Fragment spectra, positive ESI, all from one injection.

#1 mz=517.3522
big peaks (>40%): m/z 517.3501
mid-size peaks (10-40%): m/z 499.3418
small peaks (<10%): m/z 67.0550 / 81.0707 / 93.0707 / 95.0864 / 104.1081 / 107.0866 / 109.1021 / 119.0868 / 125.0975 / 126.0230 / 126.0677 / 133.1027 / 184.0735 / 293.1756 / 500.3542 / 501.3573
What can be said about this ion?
Neutral losses: H2O to 499.3418. Small ions: 119.0868 C9H11+, 109.1021 C8H13+, 107.0866 C8H11+, 104.1081 C5H14NO+, 95.0864 C7H11+, 93.0707 C7H9+, 81.0707 C6H9+, 67.0550 C5H7+. Formula: undetermined. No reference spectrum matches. Elutes at 4.9 min.

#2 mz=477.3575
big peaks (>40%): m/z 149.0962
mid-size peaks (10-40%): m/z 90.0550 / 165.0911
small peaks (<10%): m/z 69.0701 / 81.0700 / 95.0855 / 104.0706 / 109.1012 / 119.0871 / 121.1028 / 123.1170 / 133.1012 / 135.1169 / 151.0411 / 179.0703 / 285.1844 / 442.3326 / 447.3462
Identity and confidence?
C29H49O5+; most likely C29H48O5 as [M+H]+. No structure assigned. Elutes at 4.9 min.
Peaks:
  447.3462 = C28H47O4+ (loss of CH2O)
  179.0703 = C10H11O3+
  165.0911 = C10H13O2+
  149.0962 = C10H13O+
  135.1169 = C10H15+
  133.1012 = C10H13+
  123.1170 = C9H15+
  109.1012 = C8H13+
  95.0855 = C7H11+
  81.0700 = C6H9+
  69.0701 = C5H9+
Structure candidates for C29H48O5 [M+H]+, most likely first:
  CC1=C(C)C(=O)C(CCC(C)(O)CCCC(C)CCCC(C)CCCC(C)C(=O)O)=C(C)C1=O (0.11)
  Cc1c(C)c2c(c(C)c1O)CCC(C)(CCCC(C)CCCC(C)(O)CCCC(C)C(=O)O)O2 (in silico) (0.07)
  not listed (0.82)

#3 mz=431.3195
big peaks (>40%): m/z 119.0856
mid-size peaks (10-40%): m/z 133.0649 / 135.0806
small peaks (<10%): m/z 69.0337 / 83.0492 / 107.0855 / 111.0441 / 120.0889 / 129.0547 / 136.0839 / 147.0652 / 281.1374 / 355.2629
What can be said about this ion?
C27H43O4+; most likely C27H42O4 as [M+H]+. No structure assigned. Elutes at 4.9 min.
Peaks:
  135.0806 = C9H11O+
  133.0649 = C9H9O+
  129.0547 = C6H9O3+
  119.0856 = C9H11+
  107.0855 = C8H11+
  69.0337 = C4H5O+

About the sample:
Sample origin: Mus musculus
Mass spectrometer: Q-Exactive
Preparation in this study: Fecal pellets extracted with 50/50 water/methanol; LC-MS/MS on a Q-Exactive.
Sample: latitude and longitude as deposited: 32.84 N, 117.26 W; genotype: LDLR knockout; dose: 8 weeks; treatment: room air control; time: collection 11; medium: high-fat diet; material: feces; setting: On counter; cage: 3; extract: 50/50 water/methanol
Data set: Mouse Fecal Metabolites
